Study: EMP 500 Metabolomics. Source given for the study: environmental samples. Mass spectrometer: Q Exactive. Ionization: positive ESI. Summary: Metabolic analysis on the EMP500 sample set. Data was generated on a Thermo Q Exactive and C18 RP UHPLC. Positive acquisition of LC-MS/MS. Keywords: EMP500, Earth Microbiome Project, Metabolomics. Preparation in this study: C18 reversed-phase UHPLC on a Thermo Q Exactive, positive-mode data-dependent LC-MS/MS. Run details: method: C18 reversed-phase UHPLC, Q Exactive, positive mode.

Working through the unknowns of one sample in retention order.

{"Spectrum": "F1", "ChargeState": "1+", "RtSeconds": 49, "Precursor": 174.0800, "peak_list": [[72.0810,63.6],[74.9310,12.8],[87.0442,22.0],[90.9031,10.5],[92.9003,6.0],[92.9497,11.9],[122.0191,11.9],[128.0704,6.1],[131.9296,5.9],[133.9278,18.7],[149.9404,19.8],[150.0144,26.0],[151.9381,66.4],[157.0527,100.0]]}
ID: Losses from the precursor: NH3 to 157.0527. Low-mass fragments fit 72.0810 C4H10N+. No formula scored well. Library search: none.

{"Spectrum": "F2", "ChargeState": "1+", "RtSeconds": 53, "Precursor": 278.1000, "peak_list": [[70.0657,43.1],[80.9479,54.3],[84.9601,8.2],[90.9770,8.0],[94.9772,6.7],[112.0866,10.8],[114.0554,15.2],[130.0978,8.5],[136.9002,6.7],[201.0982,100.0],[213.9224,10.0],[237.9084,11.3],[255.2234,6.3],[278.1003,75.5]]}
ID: Low-mass fragments fit 114.0554 C5H8NO2+, 112.0866 C5H10N3+, 70.0657 C4H8N+. No formula scored well. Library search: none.

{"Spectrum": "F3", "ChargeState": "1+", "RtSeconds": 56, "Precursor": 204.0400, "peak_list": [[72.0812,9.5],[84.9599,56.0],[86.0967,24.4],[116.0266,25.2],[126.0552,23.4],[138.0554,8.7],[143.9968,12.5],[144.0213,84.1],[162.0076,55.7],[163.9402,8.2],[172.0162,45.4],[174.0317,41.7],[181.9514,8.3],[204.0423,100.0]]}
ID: Low-mass fragments fit 126.0552 C6H8NO2+. No formula scored well. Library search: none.

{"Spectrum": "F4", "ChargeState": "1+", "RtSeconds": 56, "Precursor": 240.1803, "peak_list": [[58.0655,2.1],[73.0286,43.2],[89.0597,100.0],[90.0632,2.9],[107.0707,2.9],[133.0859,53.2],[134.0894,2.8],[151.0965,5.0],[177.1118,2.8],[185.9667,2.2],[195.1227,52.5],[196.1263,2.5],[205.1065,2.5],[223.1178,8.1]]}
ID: Tentatively 3,6,9,12-Tetraoxatetradecan-1-ol, CCOCCOCCOCCOCCO (C10H22O5, [M+NH4]+).
Candidates for C10H22O5 [M+NH4]+, with the chance of each: 3,6,9,12-Tetraoxatetradecan-1-ol, CCOCCOCCOCCOCCO (54%); something else (46%)
Fragment ions: 73.0286 = C3H5O2+; 89.0597 = C4H9O2+; 151.0965 = C6H15O4+ (loss of C4H11NO); 195.1227 = C8H19O5+ (loss of C2H7N)

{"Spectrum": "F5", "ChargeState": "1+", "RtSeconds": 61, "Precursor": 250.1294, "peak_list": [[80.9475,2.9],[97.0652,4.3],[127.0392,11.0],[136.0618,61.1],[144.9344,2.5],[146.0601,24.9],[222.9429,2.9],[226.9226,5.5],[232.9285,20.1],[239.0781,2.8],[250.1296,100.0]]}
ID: The ion is C11H16N5O2+. This scan alone may not settle the call.
Fragment ions: 97.0652 = C6H9O+; 136.0618 = C5H6N5+; 146.0601 = C9H8NO+; 250.1296 = precursor

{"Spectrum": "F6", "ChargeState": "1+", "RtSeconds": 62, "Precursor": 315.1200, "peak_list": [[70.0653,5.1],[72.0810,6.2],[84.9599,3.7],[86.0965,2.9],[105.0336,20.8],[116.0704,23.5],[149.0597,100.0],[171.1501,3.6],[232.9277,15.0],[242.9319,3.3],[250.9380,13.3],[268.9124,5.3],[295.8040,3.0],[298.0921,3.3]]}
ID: Low-mass fragments fit 116.0704 C5H10NO2+, 72.0810 C4H10N+, 70.0653 C4H8N+. No formula scored well. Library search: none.

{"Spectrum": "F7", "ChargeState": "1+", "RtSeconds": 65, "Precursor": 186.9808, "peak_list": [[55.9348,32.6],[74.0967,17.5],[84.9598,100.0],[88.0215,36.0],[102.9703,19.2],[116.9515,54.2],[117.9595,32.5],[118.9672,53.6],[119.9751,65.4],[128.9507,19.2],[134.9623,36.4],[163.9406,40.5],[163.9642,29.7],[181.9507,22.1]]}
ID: Reads as inorganic or metal-containing ion.

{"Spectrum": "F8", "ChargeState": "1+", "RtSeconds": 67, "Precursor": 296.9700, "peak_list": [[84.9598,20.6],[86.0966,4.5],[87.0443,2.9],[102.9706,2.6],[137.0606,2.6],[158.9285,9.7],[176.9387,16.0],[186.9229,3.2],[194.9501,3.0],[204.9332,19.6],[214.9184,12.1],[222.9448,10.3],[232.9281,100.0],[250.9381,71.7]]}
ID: Reads as inorganic or metal-containing ion.

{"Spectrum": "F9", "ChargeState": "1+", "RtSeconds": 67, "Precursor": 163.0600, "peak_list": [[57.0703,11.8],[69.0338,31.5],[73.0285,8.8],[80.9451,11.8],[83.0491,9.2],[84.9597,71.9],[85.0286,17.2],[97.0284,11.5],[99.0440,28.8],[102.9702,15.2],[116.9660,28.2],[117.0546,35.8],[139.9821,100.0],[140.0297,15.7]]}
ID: The ion is C6H11O5+. Much of the strong signal is not assigned to this ion.

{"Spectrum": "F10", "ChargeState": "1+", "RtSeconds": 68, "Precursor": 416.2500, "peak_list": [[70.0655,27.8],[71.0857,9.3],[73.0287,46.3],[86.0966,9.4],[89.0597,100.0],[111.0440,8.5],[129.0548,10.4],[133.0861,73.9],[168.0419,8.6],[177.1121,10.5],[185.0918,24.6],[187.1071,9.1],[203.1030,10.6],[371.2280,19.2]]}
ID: Tentative composition C17H38NO10+.
Fragment ions: 71.0857 = C5H11+; 73.0287 = C3H5O2+; 89.0597 = C4H9O2+; 111.0440 = C6H7O2+; 129.0548 = C6H9O3+; 133.0861 = C6H13O3+; 177.1121 = C8H17O4+; 371.2280 = C16H35O9+ (loss of CH3NO)

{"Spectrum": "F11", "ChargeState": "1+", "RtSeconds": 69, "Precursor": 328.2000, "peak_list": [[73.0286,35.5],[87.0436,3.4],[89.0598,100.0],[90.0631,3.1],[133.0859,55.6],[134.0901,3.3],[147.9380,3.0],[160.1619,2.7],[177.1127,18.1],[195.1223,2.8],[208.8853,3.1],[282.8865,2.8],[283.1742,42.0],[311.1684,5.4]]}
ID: Low-mass fragments fit 89.0598 C4H9O2+, 73.0286 C3H5O2+. No formula scored well. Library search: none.

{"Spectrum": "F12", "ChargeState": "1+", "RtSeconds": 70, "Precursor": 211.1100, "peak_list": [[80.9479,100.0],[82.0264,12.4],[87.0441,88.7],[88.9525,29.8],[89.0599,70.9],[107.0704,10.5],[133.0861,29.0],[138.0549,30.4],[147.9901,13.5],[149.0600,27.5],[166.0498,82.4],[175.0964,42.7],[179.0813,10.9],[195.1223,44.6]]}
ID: Low-mass fragments fit 107.0704 C4H11O3+, 89.0599 C4H9O2+. No formula scored well. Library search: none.

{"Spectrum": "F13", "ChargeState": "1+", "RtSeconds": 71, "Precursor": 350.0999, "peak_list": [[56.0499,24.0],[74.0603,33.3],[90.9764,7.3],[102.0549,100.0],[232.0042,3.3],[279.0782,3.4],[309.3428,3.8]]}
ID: Low-mass fragments fit 102.0549 C4H8NO2+, 74.0603 C3H8NO+, 56.0499 C3H6N+. Candidate ion formulas, none certain: C12H20N3O7S+ 0.11. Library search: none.

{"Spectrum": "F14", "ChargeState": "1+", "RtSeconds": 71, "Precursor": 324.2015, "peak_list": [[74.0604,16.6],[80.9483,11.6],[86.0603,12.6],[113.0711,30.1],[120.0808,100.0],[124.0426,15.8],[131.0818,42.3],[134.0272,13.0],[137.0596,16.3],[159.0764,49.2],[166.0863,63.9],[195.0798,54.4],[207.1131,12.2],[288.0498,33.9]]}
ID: The ion is C14H30NO7+. This scan alone may not settle the call. Much of the strong signal is not assigned to this ion.

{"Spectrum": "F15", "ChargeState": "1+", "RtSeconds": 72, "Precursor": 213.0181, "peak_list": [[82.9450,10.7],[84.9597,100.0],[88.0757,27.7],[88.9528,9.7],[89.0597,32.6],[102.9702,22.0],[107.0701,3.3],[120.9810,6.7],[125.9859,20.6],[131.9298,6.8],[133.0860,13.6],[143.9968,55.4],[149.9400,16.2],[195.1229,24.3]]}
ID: Tentative composition C7H10NaO4S+. This ion alone may not settle the call. Much of the strong signal is not assigned to this ion.
